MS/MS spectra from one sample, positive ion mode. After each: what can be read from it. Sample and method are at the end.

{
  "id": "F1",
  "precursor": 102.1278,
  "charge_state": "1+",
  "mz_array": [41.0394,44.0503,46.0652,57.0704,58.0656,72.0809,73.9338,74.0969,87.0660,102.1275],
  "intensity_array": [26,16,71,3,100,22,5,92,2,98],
  "ann": ["C3H5+","C2H6N+","C2H8N+","","C3H8N+","C4H10N+","","C4H12N+","","precursor"]
}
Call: [M+H]+ of C6H15N, probably Triethylamine, CCN(CC)CC. Likely class: Organonitrogen compounds. Estimated probability 0.80.
Structure candidates for C6H15N [M+H]+, most likely first: 80% Triethylamine, CCN(CC)CC | 20% none of these

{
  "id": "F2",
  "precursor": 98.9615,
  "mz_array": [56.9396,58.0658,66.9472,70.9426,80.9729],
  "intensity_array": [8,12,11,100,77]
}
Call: Likely inorganic or metal-containing ion. Estimated probability 0.80.

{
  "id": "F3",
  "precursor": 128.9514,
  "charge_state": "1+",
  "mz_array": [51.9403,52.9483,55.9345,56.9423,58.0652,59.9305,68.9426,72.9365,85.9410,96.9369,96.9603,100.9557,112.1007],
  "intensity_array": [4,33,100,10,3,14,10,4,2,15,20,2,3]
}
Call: Likely inorganic or metal-containing ion. Estimated probability 0.80.

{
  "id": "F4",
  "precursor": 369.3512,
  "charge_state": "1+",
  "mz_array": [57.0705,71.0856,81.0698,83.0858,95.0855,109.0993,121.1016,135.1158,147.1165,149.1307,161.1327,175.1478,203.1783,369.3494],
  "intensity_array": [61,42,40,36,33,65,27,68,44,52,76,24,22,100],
  "ann": ["C4H9+","C5H11+","C6H9+","C6H11+","C7H11+","","C9H13+","C10H15+","C11H15+","","C12H17+","C13H19+","C15H23+","precursor"]
}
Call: [M+H-2H2O]+ of C27H48O2; a weak lead is 5-beta-cholestan-3-beta,6-beta-diol, CC(C)CCCC(C)C1CCC2C3CC(O)C4CC(O)CCC4(C)C3CCC12C or something close to it. Likely class: Steroids and steroid derivatives. Estimated probability 0.66.

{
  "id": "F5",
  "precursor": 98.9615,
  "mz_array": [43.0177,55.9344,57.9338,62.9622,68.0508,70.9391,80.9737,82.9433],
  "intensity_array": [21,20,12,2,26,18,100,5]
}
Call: Likely inorganic or metal-containing ion. Estimated probability 0.80.

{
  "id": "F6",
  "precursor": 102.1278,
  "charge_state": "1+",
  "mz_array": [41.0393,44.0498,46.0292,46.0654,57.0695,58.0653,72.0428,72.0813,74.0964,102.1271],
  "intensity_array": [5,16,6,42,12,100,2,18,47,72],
  "ann": ["C3H5+","C2H6N+","","C2H8N+","C4H9+","C3H8N+","","C4H10N+","C4H12N+","precursor"]
}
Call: [M+H]+ of C6H15N, probably Triethylamine, CCN(CC)CC. Likely class: Organonitrogen compounds. Estimated probability 0.80.
Structure candidates for C6H15N [M+H]+, most likely first: 80% Triethylamine, CCN(CC)CC | 20% none of these

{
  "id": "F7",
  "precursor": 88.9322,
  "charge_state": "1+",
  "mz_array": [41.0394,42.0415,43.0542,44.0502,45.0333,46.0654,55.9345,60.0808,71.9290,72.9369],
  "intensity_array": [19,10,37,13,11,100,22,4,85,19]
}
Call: Likely iron adduct ion: FeHO2+. Estimated probability 0.97.

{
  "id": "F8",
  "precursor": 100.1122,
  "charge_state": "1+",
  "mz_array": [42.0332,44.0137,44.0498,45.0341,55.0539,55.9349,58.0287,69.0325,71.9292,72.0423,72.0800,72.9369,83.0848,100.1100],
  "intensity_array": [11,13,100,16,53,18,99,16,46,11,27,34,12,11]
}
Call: Best ion formula, uncertain: C6H14N+. This spectrum alone may not be enough to confirm it.

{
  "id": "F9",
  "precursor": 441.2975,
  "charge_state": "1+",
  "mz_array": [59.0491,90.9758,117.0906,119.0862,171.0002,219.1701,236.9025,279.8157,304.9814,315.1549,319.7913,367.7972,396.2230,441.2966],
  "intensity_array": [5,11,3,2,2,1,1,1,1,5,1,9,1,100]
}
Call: Best ion formula, uncertain: C26H42NaO4+. This spectrum alone may not be enough to confirm it.

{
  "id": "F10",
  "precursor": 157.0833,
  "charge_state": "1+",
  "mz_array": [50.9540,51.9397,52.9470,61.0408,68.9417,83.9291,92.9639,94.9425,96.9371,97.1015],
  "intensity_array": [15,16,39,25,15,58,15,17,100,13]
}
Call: Likely inorganic or metal-containing ion. Estimated probability 0.80.

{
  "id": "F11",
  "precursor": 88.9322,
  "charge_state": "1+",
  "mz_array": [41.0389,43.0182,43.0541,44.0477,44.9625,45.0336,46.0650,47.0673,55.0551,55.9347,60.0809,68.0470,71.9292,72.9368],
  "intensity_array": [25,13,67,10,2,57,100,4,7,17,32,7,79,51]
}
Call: Likely iron adduct ion: FeHO2+. Estimated probability 0.97.

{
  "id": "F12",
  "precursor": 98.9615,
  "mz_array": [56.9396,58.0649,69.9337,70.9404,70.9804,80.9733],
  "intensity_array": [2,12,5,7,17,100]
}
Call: Likely inorganic or metal-containing ion. Estimated probability 0.80.

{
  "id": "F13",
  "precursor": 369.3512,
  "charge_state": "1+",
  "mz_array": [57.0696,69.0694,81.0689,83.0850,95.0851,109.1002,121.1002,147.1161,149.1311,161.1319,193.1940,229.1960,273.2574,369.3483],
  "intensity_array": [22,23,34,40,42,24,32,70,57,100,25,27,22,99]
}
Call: Small ions: 161.1319 C12H17+, 147.1161 C11H15+, 121.1002 C9H13+, 95.0851 C7H11+, 83.0850 C6H11+, 69.0694 C5H9+, 57.0696 C4H9+.

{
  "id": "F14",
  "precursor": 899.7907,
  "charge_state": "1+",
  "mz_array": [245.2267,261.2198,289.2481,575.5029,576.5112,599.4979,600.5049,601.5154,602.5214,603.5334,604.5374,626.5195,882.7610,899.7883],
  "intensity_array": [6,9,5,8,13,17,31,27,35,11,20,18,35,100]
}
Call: Neutral losses: NH3 to 882.7610.

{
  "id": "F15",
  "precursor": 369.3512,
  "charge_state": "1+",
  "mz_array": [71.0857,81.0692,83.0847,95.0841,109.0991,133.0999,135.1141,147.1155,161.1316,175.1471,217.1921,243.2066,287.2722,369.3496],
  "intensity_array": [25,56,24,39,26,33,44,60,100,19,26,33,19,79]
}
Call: Small ions: 161.1316 C12H17+, 83.0847 C6H11+, 81.0692 C6H9+, 71.0857 C5H11+.

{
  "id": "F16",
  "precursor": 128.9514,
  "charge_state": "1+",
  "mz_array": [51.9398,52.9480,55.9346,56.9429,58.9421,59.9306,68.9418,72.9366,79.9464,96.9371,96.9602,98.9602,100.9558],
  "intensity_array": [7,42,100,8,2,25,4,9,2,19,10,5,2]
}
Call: Likely inorganic or metal-containing ion. Estimated probability 0.80.

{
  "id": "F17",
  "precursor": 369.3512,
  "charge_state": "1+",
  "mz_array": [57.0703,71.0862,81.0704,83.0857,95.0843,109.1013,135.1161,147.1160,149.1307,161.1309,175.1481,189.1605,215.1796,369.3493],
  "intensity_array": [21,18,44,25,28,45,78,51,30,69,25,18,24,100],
  "ann": ["C4H9+","C5H11+","C6H9+","C6H11+","","C8H13+","C10H15+","C11H15+","","","C13H19+","","C16H23+","precursor"]
}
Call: [M+H-2H2O]+ of C27H48O2; a weak lead is 5-beta-cholestan-3-beta,6-beta-diol, CC(C)CCCC(C)C1CCC2C3CC(O)C4CC(O)CCC4(C)C3CCC12C or something close to it. Likely class: Steroids and steroid derivatives. Estimated probability 0.67.
Structure candidates, most likely first: 30% Cholesterol, CC(C)CCCC(C)C1CCC2C3CC=C4CC(O)CCC4(C)C3CCC12C as [M+H-H2O]+ | 5% 5-beta-cholestan-3-beta,6-beta-diol, CC(C)CCCC(C)C1CCC2C3CC(O)C4CC(O)CCC4(C)C3CCC12C as [M+H-2H2O]+ | 65% none of these

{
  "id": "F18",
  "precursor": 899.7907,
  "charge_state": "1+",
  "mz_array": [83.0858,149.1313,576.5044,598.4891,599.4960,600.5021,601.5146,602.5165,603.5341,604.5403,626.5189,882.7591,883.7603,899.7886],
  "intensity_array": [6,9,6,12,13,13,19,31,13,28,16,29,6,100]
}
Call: Small ions: 83.0858 C6H11+.

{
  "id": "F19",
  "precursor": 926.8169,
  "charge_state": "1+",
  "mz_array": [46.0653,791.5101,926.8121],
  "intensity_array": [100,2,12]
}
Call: Best ion formula, uncertain: C59H108NO6+. Estimated probability 0.80.

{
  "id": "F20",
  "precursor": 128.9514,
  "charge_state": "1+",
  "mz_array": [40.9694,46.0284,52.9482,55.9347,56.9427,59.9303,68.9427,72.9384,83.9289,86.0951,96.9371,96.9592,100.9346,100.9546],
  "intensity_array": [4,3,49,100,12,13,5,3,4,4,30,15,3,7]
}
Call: Likely inorganic or metal-containing ion. Estimated probability 0.80.

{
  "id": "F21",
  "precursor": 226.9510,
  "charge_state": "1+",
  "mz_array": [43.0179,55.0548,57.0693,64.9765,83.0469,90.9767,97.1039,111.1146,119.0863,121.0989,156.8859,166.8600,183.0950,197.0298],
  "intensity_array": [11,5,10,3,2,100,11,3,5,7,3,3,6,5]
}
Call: Small ions: 43.0179 C2H3O+.

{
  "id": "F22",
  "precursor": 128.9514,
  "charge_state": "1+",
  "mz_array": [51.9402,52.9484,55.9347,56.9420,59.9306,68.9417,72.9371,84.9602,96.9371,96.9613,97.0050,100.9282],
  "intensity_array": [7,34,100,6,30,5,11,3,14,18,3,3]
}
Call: Likely inorganic or metal-containing ion. Estimated probability 0.80.

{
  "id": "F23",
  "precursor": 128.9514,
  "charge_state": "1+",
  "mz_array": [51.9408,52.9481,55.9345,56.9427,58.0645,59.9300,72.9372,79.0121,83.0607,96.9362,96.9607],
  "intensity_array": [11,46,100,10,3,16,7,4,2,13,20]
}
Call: Likely inorganic or metal-containing ion. Estimated probability 0.80.

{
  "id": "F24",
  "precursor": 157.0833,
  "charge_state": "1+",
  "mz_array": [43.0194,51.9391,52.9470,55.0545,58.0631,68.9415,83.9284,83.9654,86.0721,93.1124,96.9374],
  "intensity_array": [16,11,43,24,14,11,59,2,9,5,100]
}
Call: Likely inorganic or metal-containing ion. Estimated probability 0.80.

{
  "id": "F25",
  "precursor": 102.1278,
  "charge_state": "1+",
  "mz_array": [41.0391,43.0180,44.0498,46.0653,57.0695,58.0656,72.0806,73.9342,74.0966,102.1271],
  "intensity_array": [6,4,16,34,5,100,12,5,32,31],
  "ann": ["C3H5+","","C2H6N+","C2H8N+","C4H9+","C3H8N+","C4H10N+","","C4H12N+","precursor"]
}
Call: [M+H]+ of C6H15N, probably Triethylamine, CCN(CC)CC. Likely class: Organonitrogen compounds. Estimated probability 0.80.
Structure candidates for C6H15N [M+H]+, most likely first: 80% Triethylamine, CCN(CC)CC | 20% none of these

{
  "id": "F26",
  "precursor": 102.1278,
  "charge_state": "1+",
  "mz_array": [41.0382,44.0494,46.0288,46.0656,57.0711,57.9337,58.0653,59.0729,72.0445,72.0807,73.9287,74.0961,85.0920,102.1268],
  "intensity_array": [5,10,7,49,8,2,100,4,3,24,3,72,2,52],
  "ann": ["C3H5+","C2H6N+","","C2H8N+","","","C3H8N+","","","C4H10N+","","C4H12N+","","precursor"]
}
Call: [M+H]+ of C6H15N, probably Triethylamine, CCN(CC)CC. Likely class: Organonitrogen compounds. Estimated probability 0.80.
Structure candidates for C6H15N [M+H]+, most likely first: 80% Triethylamine, CCN(CC)CC | 20% none of these

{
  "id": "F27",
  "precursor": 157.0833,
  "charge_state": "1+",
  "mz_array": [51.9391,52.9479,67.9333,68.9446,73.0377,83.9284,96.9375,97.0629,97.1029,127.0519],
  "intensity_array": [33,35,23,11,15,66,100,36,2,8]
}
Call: Likely inorganic or metal-containing ion. Estimated probability 0.80.

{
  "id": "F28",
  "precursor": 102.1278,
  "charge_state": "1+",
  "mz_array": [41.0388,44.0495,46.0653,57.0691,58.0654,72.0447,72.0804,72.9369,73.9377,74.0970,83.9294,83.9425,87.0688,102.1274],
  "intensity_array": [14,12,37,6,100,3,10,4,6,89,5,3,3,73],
  "ann": ["C3H5+","C2H6N+","C2H8N+","C4H9+","C3H8N+","","C4H10N+","","","C4H12N+","","","","precursor"]
}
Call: [M+H]+ of C6H15N, probably Triethylamine, CCN(CC)CC. Likely class: Organonitrogen compounds. Estimated probability 0.80.
Structure candidates for C6H15N [M+H]+, most likely first: 80% Triethylamine, CCN(CC)CC | 20% none of these

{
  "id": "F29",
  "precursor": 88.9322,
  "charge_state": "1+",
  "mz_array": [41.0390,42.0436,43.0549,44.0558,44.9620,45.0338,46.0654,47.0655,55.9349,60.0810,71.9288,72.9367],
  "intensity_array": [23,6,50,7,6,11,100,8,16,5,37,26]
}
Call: Likely iron adduct ion: FeHO2+. Estimated probability 0.97.

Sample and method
Source: Homo sapiens
MS platform: 6545 Q-TOF LC/MS
Dataset: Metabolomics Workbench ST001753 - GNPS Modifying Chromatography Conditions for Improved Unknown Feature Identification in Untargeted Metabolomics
Keywords: GNPS
Repository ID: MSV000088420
